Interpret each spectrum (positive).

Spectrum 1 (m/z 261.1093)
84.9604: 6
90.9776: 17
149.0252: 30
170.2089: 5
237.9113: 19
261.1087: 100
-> Likely inorganic or metal-containing ion. This scan alone may not settle the call. tR 8.9 min.

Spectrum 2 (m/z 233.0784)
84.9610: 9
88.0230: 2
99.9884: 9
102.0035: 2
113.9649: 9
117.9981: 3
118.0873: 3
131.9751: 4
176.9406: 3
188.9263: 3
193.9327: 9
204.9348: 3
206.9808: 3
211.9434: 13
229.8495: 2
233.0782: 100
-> Likely inorganic or metal-containing ion. This scan alone may not settle the call. tR 8.9 min.

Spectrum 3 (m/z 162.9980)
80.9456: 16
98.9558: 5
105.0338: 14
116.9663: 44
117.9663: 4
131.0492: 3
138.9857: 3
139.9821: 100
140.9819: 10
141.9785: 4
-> Likely inorganic or metal-containing ion. tR 8.9 min.

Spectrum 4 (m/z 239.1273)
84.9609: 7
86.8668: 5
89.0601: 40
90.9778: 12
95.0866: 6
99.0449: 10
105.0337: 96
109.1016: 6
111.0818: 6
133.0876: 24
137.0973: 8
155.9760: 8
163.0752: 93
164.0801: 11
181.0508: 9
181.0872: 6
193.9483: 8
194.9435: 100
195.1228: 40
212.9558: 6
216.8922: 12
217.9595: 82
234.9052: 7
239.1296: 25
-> Best ion formula, uncertain: C13H19O4+. This spectrum alone may not be enough to confirm it. Much of the strong signal is not assigned to this ion. tR 8.9 min.

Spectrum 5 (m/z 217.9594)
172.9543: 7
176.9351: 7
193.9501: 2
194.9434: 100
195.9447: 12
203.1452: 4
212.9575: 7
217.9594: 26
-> Likely inorganic or metal-containing ion. tR 8.9 min.

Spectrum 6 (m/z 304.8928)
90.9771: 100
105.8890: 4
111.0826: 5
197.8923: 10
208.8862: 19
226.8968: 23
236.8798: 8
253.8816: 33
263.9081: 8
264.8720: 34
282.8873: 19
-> Likely inorganic or metal-containing ion. tR 8.9 min.

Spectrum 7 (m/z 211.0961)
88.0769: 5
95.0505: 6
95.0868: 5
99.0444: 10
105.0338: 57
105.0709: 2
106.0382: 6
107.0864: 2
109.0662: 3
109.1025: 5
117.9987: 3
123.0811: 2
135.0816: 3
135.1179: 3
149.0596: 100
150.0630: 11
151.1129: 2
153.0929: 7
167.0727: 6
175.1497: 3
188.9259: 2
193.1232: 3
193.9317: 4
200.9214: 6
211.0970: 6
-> Main product ions: 149.0596 C9H9O2+, 105.0338 C7H5O+, 99.0444 C5H7O2+. Tentatively 2-(2-Hydroxyethoxy)ethyl benzoate, O=C(OCCOCCO)c1ccccc1 (C11H14O4, [M+H]+). tR 8.9 min.
Candidates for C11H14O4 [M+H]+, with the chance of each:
  0.64 2-(2-Hydroxyethoxy)ethyl benzoate, O=C(OCCOCCO)c1ccccc1
  0.36 none of these

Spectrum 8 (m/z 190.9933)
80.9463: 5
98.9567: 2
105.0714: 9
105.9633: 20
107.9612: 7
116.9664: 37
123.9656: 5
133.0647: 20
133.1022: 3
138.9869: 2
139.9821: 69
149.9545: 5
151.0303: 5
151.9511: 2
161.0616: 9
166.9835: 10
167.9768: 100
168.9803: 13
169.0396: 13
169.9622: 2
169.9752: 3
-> Likely inorganic or metal-containing ion. tR 8.9 min.

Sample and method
Source given for the study: drinking fountain
Instrument: Q Exactive
Preparation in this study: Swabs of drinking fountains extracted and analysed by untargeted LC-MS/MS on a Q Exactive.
Setting: public drinking fountain
Material: drinking fountain swab
Title: Wide MS Course Human Habitat Group 5
